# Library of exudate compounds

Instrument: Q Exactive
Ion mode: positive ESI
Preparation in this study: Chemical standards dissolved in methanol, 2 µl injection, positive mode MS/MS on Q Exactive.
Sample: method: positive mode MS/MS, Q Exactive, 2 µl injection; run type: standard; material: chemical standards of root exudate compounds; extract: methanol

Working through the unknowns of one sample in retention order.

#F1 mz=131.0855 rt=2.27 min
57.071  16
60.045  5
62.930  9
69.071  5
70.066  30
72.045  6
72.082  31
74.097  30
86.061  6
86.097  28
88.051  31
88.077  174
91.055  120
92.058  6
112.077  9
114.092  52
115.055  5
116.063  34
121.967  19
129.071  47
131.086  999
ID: Low-mass fragments fit 129.071 C10H9+, 91.055 C7H7+.

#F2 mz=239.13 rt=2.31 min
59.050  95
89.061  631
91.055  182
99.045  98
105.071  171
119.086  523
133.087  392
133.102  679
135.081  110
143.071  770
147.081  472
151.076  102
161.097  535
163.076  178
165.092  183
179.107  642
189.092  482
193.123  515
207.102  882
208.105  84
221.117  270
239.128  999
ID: Low-mass fragments fit 143.071 C7H11O3+, 133.102 C10H13+, 133.087 C6H13O3+, 119.086 C9H11+, 105.071 C8H9+, 99.045 C5H7O2+, 91.055 C7H7+, 89.061 C4H9O2+.

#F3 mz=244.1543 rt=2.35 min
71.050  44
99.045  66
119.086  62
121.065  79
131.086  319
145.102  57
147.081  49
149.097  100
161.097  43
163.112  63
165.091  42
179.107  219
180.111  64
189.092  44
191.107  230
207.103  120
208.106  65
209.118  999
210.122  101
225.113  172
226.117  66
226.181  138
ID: Low-mass fragments fit 99.045 C5H7O2+.

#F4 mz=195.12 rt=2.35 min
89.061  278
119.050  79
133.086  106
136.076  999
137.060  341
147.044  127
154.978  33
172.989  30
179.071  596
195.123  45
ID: No confident match or formula.

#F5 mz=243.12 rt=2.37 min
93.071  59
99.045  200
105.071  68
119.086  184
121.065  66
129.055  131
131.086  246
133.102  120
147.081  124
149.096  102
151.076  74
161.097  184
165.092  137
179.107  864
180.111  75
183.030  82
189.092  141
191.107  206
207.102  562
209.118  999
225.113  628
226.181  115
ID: Low-mass fragments fit 133.102 C10H13+, 131.086 C10H11+, 119.086 C9H11+, 105.071 C8H9+, 93.071 C7H9+.

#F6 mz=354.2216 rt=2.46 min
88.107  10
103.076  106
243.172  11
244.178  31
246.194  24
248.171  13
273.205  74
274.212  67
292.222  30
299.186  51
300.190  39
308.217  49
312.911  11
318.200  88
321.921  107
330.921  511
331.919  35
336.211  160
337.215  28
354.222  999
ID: Low-mass fragments fit 103.076 C5H11O2+.

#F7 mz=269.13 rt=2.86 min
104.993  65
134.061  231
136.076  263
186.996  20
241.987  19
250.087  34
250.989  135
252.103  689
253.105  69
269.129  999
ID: Low-mass fragments fit 136.076 C8H10NO+.

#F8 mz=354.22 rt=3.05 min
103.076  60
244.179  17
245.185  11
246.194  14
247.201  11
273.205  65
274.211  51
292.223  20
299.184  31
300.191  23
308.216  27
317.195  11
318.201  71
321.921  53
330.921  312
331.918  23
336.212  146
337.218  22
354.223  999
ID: Low-mass fragments fit 103.076 C5H11O2+.

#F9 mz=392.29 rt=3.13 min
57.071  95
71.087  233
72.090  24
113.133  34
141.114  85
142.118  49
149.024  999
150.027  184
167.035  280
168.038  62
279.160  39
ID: Low-mass fragments fit 141.114 C6H13N4+, 71.087 C5H11+.

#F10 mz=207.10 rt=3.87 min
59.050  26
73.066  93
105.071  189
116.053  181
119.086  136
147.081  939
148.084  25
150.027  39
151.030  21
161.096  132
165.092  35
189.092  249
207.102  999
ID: Low-mass fragments fit 73.066 C4H9O+.

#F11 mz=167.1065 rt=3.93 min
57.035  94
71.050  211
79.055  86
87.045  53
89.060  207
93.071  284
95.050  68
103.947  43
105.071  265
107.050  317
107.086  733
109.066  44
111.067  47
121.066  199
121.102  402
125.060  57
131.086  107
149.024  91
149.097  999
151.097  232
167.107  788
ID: Low-mass fragments fit 149.097 C10H13O+, 125.060 C7H9O2+, 121.102 C9H13+, 121.066 C8H9O+, 107.086 C8H11+, 107.050 C7H7O+, 105.071 C8H9+, 95.050 C6H7O+, 93.071 C7H9+, 89.060 C4H9O2+, 79.055 C6H7+, 71.050 C4H7O+.

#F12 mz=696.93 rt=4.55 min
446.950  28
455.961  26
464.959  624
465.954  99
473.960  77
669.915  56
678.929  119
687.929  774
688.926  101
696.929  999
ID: Likely inorganic or metal-containing ion.

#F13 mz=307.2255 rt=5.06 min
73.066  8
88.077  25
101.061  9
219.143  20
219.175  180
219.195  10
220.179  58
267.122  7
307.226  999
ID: Low-mass fragments fit 101.061 C5H9O2+, 88.077 C4H10NO+.

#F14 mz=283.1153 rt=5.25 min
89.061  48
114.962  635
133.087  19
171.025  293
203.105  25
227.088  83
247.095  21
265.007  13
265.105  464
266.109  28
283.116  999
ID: Low-mass fragments fit 89.061 C4H9O2+.

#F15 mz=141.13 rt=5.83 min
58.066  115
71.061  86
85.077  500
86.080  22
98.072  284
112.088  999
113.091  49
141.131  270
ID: No annotation.

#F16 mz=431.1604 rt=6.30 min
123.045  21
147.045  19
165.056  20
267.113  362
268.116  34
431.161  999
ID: Low-mass fragments fit 123.045 C7H7O2+.

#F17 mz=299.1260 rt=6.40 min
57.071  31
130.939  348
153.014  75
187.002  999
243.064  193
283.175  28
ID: No annotation.

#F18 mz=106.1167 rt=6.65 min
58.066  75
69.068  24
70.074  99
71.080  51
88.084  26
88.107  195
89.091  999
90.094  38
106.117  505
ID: Unassigned.

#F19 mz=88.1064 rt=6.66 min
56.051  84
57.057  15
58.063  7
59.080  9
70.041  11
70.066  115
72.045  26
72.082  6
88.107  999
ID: Not annotated.

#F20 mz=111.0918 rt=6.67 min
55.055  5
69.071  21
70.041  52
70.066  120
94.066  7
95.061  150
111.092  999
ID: Low-mass fragments fit 95.061 C5H7N2+, 70.066 C4H8N+, 69.071 C5H9+.

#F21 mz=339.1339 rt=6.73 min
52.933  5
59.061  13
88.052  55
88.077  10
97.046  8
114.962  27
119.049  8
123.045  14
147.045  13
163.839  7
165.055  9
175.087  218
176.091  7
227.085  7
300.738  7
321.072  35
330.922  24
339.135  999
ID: Low-mass fragments fit 123.045 C7H7O2+.

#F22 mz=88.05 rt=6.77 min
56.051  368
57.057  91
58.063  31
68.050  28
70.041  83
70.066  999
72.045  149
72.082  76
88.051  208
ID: Not annotated.
